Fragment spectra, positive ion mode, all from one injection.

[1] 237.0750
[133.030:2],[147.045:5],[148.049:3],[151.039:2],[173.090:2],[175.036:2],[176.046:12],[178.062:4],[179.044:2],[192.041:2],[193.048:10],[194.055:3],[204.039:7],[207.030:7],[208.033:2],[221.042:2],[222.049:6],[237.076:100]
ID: Composition C12H13O5+; not identified further. This scan alone may not settle the call. tR 3.3 min.
Ranked candidates for C12H12O5 [M+H]+: 6,7,8-trimethoxychromen-2-one, COc1cc2ccc(=O)oc2c(OC)c1OC: 19% | 5,7,8-Trimethoxycoumarin, COc1cc(OC)c2ccc(=O)oc2c1OC: 7% | 8-hydroxy-5,6-dimethoxy-3-methylisochromen-1-one, COc1cc(O)c2c(=O)oc(C)cc2c1OC: 5% | something else: 69%
Assigned peaks: 151.039 = C8H7O3+ | 193.048 = C10H9O4+ | 207.030 = C10H7O5+ | 221.042 = C11H9O5+ | 237.076 = C12H13O5+ (precursor)

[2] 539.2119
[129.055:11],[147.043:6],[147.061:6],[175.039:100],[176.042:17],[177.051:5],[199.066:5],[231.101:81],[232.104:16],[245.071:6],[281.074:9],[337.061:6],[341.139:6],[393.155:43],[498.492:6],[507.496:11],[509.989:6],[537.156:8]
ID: Ion formula probably C26H35O12+. This scan alone may not settle the call. tR 2.9 min.
Assigned peaks: 129.055 = C6H9O3+ | 147.043 = C9H7O2+ | 175.039 = C10H7O3+ | 231.101 = C14H15O3+ | 341.139 = C20H21O5+ | 393.155 = C20H25O8+

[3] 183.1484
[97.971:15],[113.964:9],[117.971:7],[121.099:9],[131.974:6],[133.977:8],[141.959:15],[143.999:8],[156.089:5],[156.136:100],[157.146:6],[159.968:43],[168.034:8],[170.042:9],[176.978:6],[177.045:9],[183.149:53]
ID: Composition C10H19N2O+; not identified further. This scan alone may not settle the call. Much of the strong signal is not assigned to this ion. tR 3.0 min.

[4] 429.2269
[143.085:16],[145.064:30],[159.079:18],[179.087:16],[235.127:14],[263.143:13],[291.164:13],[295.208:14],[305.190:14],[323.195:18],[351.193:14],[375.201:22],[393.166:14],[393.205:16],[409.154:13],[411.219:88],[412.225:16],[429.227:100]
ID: Ion formula probably C25H33O6+. tR 3.1 min.

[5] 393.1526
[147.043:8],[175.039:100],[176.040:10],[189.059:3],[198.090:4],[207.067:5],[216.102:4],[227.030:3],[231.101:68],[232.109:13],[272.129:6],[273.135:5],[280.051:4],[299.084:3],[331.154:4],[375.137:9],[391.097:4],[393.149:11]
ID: Likely formula C20H24O8 ([M+H]+, ion C20H25O8+). Class: Coumarins and derivatives. tR 2.9 min.
Ranked candidates for C20H24O8 [M+H]+: CC(C)=CCc1cc2ccc(=O)oc2cc1OC1OC(CO)C(O)C(O)C1O: 14% | CC(C)=CCc1c(OC2(O)C(CO)OCC(O)C2O)ccc2ccc(=O)oc12: 7% | CC(C)=CCc1ccc2oc(=O)c(OC3OC(CO)C(O)C(O)C3O)cc2c1: 5% | CC(C)=CCc1c(OC2OC(CO)C(O)C(O)C2O)ccc2ccc(=O)oc12: 4% | something else: 70%
Assigned peaks: 147.043 = C9H7O2+ | 175.039 = C10H7O3+ | 231.101 = C14H15O3+ | 331.154 = C19H23O5+ | 393.149 = C20H25O8+ (precursor)

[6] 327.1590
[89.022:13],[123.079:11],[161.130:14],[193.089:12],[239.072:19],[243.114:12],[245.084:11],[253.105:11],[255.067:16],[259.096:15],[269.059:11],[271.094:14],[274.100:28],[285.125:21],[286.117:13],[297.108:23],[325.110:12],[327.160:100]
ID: Composition C20H23O4+; not identified further. tR 3.1 min.

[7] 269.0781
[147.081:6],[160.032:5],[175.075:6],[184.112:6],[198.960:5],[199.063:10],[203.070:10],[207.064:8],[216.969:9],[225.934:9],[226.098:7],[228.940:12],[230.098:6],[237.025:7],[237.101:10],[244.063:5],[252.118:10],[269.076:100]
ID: Composition C14H14NaO4+; not identified further. This ion alone may not settle the call. tR 3.0 min.

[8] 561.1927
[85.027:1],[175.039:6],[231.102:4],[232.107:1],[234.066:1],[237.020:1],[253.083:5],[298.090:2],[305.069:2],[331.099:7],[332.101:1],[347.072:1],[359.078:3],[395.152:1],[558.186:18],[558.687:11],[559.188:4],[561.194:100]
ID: Ion formula probably C26H34NaO12+. This scan alone may not settle the call. tR 2.9 min.

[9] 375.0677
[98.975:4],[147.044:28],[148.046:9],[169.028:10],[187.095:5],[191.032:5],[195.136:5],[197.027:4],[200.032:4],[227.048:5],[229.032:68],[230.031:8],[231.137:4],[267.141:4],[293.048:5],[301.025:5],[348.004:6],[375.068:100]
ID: Ion formula probably C16H16NaO9+. This scan alone may not settle the call. tR 3.0 min.
Ranked candidates for C16H16O9 [M+Na]+: COC(=O)CC(C(=O)O)C(OC(=O)C=Cc1ccc(O)cc1)C(=O)O: 11% | something else: 89%
Assigned peaks: 147.044 = C9H7O2+ | 375.068 = C16H16NaO9+ (precursor)

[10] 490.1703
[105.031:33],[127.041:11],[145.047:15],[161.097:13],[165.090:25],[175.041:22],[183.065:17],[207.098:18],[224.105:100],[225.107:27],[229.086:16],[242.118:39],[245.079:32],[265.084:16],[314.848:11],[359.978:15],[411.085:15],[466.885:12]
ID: Likely formula C24H27NO10 ([M+H]+, ion C24H28NO10+). This scan alone may not settle the call. tR 3.0 min.
Ranked candidates for C24H27NO10 [M+H]+: O=C(O)CC(=O)OCC1OC(OC(CNC(=O)c2ccccc2)c2ccccc2)C(O)C(O)C1O (in silico): 14% | something else: 86%
Assigned peaks: 165.090 = C10H13O2+ | 183.065 = C9H11O4+ | 224.105 = C15H14NO+ | 229.086 = C14H13O3+ | 242.118 = C15H16NO2+ | 245.079 = C14H13O4+ | 265.084 = C17H13O3+

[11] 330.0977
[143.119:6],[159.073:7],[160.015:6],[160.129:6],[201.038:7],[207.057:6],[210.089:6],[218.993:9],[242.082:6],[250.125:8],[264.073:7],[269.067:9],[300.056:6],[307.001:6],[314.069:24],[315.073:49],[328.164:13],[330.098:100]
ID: Likely formula C17H15NO6 ([M+H]+, ion C17H16NO6+). This scan alone may not settle the call. tR 3.3 min.
Ranked candidates for C17H15NO6 [M+H]+: COc1c2c(cc3c1c(=O)c1ccc(O)c(OC)c1n3C)OCO2: 21% | something else: 79%
Assigned peaks: 201.038 = C8H9O6+ | 210.089 = C14H12NO+ | 242.082 = C14H12NO3+ | 330.098 = C17H16NO6+ (precursor)

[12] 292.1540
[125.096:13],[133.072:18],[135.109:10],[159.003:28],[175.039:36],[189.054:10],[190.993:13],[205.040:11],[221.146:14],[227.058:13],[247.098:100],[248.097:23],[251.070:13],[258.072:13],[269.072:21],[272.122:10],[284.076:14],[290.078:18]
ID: Likely formula C16H21NO4 ([M+H]+, ion C16H22NO4+). tR 3.2 min.

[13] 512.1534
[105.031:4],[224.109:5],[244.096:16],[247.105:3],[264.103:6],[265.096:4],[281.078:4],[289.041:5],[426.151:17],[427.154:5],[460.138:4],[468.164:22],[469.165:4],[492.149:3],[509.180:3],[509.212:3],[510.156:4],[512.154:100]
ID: Likely formula C24H27NO10 ([M+Na]+, ion C24H27NNaO10+). This scan alone may not settle the call. tR 3.2 min.
Assigned peaks: 105.031 = C5H6NaO+ | 426.151 = C21H25NNaO7+ | 468.164 = C23H27NNaO8+ | 512.154 = C24H27NNaO10+ (precursor)

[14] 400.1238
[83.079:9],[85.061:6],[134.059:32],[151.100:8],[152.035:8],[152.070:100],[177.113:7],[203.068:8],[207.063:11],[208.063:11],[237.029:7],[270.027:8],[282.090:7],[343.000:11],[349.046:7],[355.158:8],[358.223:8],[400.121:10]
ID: Likely formula C17H21NO10 ([M+H]+, ion C17H22NO10+). This scan alone may not settle the call. tR 3.0 min.
Ranked candidates for C17H21NO10 [M+H]+: CNc1ccccc1C(=O)OC1OC(COC(=O)CC(=O)O)C(O)C(O)C1O (in silico): 12% | something else: 88%
Assigned peaks: 134.059 = C8H8NO+ | 152.035 = C7H6NO3+ | 152.070 = C8H10NO2+ | 177.113 = C8H17O4+ | 400.121 = C17H22NO10+ (precursor)

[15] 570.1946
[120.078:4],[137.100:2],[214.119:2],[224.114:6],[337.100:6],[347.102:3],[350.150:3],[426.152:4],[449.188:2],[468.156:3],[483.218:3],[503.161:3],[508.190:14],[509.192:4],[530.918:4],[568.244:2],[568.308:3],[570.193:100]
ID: Composition C27H33NNaO11+; not identified further. This scan alone may not settle the call. tR 3.1 min.

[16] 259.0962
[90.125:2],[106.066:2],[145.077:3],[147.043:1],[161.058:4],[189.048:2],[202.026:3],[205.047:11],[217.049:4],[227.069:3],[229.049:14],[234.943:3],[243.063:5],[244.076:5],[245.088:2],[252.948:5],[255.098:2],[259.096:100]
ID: Composition C15H15O4+; not identified further. tR 3.2 min.

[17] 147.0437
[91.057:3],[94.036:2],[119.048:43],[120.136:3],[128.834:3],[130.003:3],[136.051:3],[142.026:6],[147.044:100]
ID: Composition C9H7O2+; not identified further. This scan alone may not settle the call. tR 3.0 min.
Assigned peaks: 119.048 = C8H7O+ | 147.044 = C9H7O2+ (precursor)

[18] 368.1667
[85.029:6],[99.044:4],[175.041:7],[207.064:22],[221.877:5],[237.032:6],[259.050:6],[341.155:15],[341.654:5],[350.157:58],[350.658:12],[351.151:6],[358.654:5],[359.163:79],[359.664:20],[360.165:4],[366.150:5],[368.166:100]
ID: Neutral losses: H2O to 350.157, HCN to 341.155. Fragments with one fitting formula: 85.029 C4H5O2+. tR 3.1 min.

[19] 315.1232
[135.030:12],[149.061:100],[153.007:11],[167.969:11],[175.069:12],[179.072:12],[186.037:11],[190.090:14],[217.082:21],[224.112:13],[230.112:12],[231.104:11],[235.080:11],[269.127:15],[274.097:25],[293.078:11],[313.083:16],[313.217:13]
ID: Ion formula probably C18H19O5+. This scan alone may not settle the call. Much of the strong signal is not assigned to this ion. tR 3.1 min.

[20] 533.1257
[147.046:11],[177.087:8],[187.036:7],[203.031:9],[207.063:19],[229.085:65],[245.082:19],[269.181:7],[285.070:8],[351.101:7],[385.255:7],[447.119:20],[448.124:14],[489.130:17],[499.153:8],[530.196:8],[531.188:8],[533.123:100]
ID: Ion formula probably C23H26NaO13+. tR 3.0 min.
Assigned peaks: 177.087 = C9H14NaO2+ | 187.036 = C9H8NaO3+ | 203.031 = C9H8NaO4+ | 245.082 = C14H13O4+ | 351.101 = C15H20NaO8+ | 533.123 = C23H26NaO13+ (precursor)

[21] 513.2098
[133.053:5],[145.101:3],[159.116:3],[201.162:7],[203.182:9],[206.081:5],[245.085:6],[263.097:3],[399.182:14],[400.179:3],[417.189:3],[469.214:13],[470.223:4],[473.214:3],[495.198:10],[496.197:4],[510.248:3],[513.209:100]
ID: Ion formula probably C26H34NaO9+. This scan alone may not settle the call. tR 3.1 min.
Assigned peaks: 145.101 = C11H13+ | 159.116 = C12H15+ | 245.085 = C7H17O9+ | 399.182 = C23H27O6+ | 469.214 = C25H34NaO7+ | 495.198 = C26H32NaO8+ | 513.209 = C26H34NaO9+ (precursor)

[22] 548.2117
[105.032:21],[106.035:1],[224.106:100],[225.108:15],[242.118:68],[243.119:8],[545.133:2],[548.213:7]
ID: Ion formula probably C27H34NO11+. This scan alone may not settle the call. tR 3.1 min.
Ranked candidates for C27H33NO11 [M+H]+: C=Cc1ccc(C=Nc2ccc(OC3OC(CO)C(OC4OC(CO)C(O)C(O)C4O)C(O)C3O)cc2)cc1: 12% | something else: 88%
Assigned peaks: 105.032 = C7H5O+ | 224.106 = C15H14NO+ | 242.118 = C15H16NO2+ | 548.213 = C27H34NO11+ (precursor)

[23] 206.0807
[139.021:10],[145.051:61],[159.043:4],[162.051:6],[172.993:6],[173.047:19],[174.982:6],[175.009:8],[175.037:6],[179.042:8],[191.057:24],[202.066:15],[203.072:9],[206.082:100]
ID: Likely formula C11H11NO3 ([M+H]+, ion C11H12NO3+). tR 3.2 min.
Ranked candidates for C11H11NO3 [M+H]+: Swietenidin B, COc1c(OC)c2ccccc2[nH]c1=O: 8% | COc1c(C)c(O)nc2c(O)cccc12 (in silico): 3% | something else: 89%
Assigned peaks: 159.043 = C10H7O2+ | 206.082 = C11H12NO3+ (precursor)

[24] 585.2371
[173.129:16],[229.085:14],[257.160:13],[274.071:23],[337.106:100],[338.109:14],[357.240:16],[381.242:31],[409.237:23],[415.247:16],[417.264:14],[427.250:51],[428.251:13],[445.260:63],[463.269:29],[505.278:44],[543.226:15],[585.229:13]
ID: Neutral losses: C2H2O to 543.226, SO3 to 505.278. tR 3.2 min.

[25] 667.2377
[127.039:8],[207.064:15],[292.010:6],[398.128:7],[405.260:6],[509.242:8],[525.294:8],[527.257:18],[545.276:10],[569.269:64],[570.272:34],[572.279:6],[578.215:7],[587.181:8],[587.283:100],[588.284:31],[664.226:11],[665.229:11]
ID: Ion formula probably C30H44NaO13S+. This scan alone may not settle the call. tR 3.2 min.
Assigned peaks: 127.039 = C6H7O3+ | 207.064 = C11H11O4+ | 527.257 = C28H40NaO8+ | 569.269 = C30H42NaO9+ | 587.181 = C26H35O13S+ | 587.283 = C30H44NaO10+

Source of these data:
Species: Citrus sinensis
MS platform: maXis 4G
Preparation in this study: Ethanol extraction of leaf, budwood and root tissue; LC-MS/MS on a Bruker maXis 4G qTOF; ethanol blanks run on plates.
Sample metadata: material: Roots; health: Sick; extract: ethanol; setting: orchard grove; strain: Valencia scion; genotype: rootstock Swingle; disease rating: 5
Data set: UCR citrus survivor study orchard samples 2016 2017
